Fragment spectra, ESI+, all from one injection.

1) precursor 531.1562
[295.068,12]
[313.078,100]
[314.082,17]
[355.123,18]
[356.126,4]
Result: Candidate ion formulas, none certain: C20H27N4O13+ 0.11. Precursor loses C6H8O6 to 355.123. Retention time: 311 s.

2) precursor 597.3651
[113.097,13] = C7H13O+
[145.103,7]
[147.118,7]
[173.130,6]
[187.147,9] = C14H19+
[213.162,11] = C16H21+
[239.173,10]
[241.194,11] = C18H25+
[253.192,10]
[257.190,8] = C18H25O+
[295.241,18] = C22H31+
[349.290,38]
[350.290,11]
[367.298,100] = C26H39O+
[368.301,30]
[385.311,20] = C26H41O2+
[386.316,7]
[505.281,9]
Result: Tentative composition C32H53O10+. Likely class: Steroids and steroid derivatives. (p = 0.80). Retention time: 312 s.

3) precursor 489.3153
[255.208,3]
[413.306,8] = C27H41O3+ (loss of H5NaO3)
[414.305,3]
[427.317,66] = C26H44NaO3+ (loss of CH2O3)
[428.316,17]
[429.329,4]
[443.308,10]
[445.328,15] = C26H46NaO4+ (loss of CO2)
[446.328,4]
[471.305,100] = C27H44NaO5+ (loss of H2O)
[472.308,30]
[473.306,4]
[489.316,95] = C27H46NaO6+ (precursor)
Result: Likely formula C27H46O6 ([M+Na]+, ion C27H46NaO6+). Likely class: Steroids and steroid derivatives. (p = 0.98). Retention time: 312 s.
Possible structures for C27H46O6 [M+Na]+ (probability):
CC(CCC(O)C(C)C(=O)O)C1CCC2C3C(O)CC4CC(O)CCC4(C)C3CC(O)C12C (7%)
CC(CCCC(C)(O)C(=O)O)C1CCC2C3C(O)CC4CC(O)CCC4(C)C3CC(O)C12C (5%)
other (88%)

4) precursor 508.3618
[158.084,19]
[159.117,15] = C12H15+
[200.133,23]
[201.160,18]
[209.131,30] = C16H17+
[211.144,15]
[213.163,29] = C16H21+
[214.165,15]
[225.163,20] = C17H21+
[227.145,44]
[227.178,29] = C17H23+
[319.246,49] = C17H35O5+
[320.247,24]
[337.248,100]
[338.256,23]
[412.277,26]
[454.332,41] = C29H44NO3+ (loss of 3 H2O)
[455.331,15]
Result: [M+H]+ of C29H49NO6; best candidate, uncertain: CC(C)OC(=O)CNC(=O)CCC(C)C1CCC2C3C(O)CC4CC(O)CCC4(C)C3CC(O)C12C. Likely class: Steroids and steroid derivatives. (p = 0.58). Retention time: 316 s.
Possible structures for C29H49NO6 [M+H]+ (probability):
CC(C)OC(=O)CNC(=O)CCC(C)C1CCC2C3C(O)CC4CC(O)CCC4(C)C3CC(O)C12C (58%)
Val-CA, CC(C)C(NC(=O)CCC(C)C1CCC2C3C(O)CC4CC(O)CCC4(C)C3CC(O)C12C)C(=O)O (3%)
other (39%)

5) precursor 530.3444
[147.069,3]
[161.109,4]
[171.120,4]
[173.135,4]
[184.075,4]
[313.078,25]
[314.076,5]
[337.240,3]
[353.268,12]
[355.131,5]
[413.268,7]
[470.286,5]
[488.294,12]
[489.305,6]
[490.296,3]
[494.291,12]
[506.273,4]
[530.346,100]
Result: Tentative composition C29H49NNaO6+. A better scan would help confirm this. Retention time: 316 s.

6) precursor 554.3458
[104.107,28] = C5H14NO+
[107.088,9]
[125.002,9]
[134.104,7]
[163.145,6]
[183.121,6]
[184.071,100] = C9H12O4+•
[207.142,6]
[227.176,6]
[258.096,6] = C11H16NO6+
[337.248,8] = C17H38O4P+
[406.146,6]
[424.161,5]
[424.213,14]
[425.200,9]
[473.326,6]
[494.281,9]
[502.338,7]
Result: Likely formula C26H52NO9P ([M+H]+, ion C26H53NO9P+). Likely class: Glycerophospholipids. A better scan would help confirm this. (p = 0.86). Retention time: 317 s.
Possible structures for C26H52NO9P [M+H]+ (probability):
CC(=O)OC(COCCCCCCCCCCCCCCCC(=O)O)COP(=O)([O-])OCC[N+](C)(C)C (7%)
other (93%)

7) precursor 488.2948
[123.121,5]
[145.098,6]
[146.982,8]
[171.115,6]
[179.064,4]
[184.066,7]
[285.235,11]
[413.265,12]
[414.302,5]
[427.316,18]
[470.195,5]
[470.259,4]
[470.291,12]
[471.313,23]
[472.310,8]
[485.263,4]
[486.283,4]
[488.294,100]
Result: Tentative composition C26H43NNaO6+. A better scan would help confirm this. Retention time: 319 s.

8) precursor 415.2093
[107.085,11] = C8H11+
[115.056,6]
[119.086,100] = C9H11+
[120.090,20]
[135.076,9]
[143.087,6]
[164.114,5]
[185.136,6]
[189.120,6]
[201.156,8]
[211.147,9] = C16H19+
[213.171,8]
[215.185,20]
[227.174,6]
[252.167,9]
[339.207,6]
[413.207,6]
[413.273,6]
Result: Tentative composition C24H31O6+. (p = 0.56). Retention time: 325 s.
Possible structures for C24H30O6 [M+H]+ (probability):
Dimethyldibenzylidene sorbitol, Cc1ccc(C2OC3COC(c4ccc(C)c(C)c4)OC3C(C(O)CO)O2)cc1C (13%)
Austinoneol, C=C1C2(C)CC3=C(C)C4(C=CC(=O)OC4(C)C)CCC3(C)C1(C(=O)OC)C(=O)C2O (5%)
CCc1ccc(C2OC3COC(c4ccc(CC)cc4)OC3C(C(O)CO)O2)cc1 (5%)
other (77%)

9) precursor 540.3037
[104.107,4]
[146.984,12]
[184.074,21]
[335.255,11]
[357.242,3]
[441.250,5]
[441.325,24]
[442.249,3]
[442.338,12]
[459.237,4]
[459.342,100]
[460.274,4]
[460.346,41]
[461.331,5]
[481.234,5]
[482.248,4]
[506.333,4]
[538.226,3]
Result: The ion is C26H48NNaO7P+. A better scan would help confirm this. Some main peaks are unassigned, so the spectrum may be mixed. Retention time: 326 s.

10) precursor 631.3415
[199.019,4]
[217.033,4]
[255.211,4] = C19H27+
[437.302,14]
[438.302,5]
[455.310,100] = C27H44NaO4+
[456.315,32]
[457.318,4]
[497.329,7]
[631.344,19] = C33H52NaO10+ (precursor)
Result: Likely formula C33H52O10 ([M+Na]+, ion C33H52NaO10+). Likely class: Steroids and steroid derivatives. (p = 0.84). Retention time: 328 s.

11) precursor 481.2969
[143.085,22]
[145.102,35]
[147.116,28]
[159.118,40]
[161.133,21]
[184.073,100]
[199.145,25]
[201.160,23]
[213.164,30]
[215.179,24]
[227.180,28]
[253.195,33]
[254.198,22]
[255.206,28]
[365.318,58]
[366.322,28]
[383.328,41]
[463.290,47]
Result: Precursor loses H2O to 463.290. Low-mass fragments fit 161.133 C12H17+, 147.116 C11H15+, 143.085 C11H11+. Retention time: 328 s.

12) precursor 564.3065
[104.079,5]
[104.108,32] = C5H14NO+
[129.056,5]
[135.117,5] = C10H15+
[140.072,4]
[142.937,6]
[146.981,45] = C2H5NaO4P+
[184.077,4]
[189.162,4]
[201.159,4]
[215.121,4]
[442.326,4]
[461.216,9]
[505.231,100] = C25H39NaO7P+ (loss of C3H9N)
[506.231,25] = C24H38NNaO7P+ (loss of C4H10)
[507.236,8]
[561.266,4]
[564.298,7]
Result: A weak lead: LPC 20:5, C28H48NO7P, [M+Na]+. (p = 0.70). Retention time: 333 s.

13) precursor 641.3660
[163.150,4]
[177.160,8]
[178.170,4]
[181.010,5] = C6H6NaO5+
[189.161,4]
[191.180,4] = C14H23+
[199.022,37]
[203.172,4]
[217.026,3]
[439.355,3]
[465.228,4]
[465.333,55] = C29H46NaO3+
[466.330,18] = C27H46O6+•
[467.329,4]
[467.358,3]
[517.316,3]
[573.291,4]
[641.367,100]
Result: Likely formula C35H54O9 ([M+Na]+, ion C35H54NaO9+). (p = 0.84). Retention time: 335 s.
Possible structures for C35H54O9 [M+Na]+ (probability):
CC1(C)CCC2C(=O)CC3(C)C(=CCC4C5(C)CCC(OC6OC(C(=O)O)C(O)C(O)C6O)C(C)(CO)C5CCC43C)C2C1 (20%)
CC1(C)CCC2(O)C(=O)CC3(C)C(=CCC4C5(C)CCC(OC6OC(C(=O)O)C(O)C(O)C6O)C(C)(C)C5CCC43C)C2C1 (14%)
other (66%)

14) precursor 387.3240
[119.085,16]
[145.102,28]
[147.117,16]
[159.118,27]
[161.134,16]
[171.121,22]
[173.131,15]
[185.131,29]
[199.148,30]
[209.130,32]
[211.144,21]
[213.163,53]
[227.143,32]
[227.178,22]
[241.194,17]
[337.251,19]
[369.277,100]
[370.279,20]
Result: The ion is C26H43O2+. A better scan would help confirm this. Some main peaks are unassigned, so the spectrum may be mixed. Retention time: 337 s.

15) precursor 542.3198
[124.998,3]
[146.981,18] = C2H5NaO4P+
[184.073,100]
[185.075,5]
[337.269,12] = C19H38NaO3+
[483.242,7]
Result: Tentative composition C26H50NNaO7P+. Likely class: Glycerophospholipids. (p = 0.87). Retention time: 341 s.

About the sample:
Source given for the study: animalia
Instrument: maXis
Preparation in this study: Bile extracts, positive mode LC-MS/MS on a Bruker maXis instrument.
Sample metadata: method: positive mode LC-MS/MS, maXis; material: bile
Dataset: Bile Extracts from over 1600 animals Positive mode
Tags: Bile Acids, Animals, Bile Salts
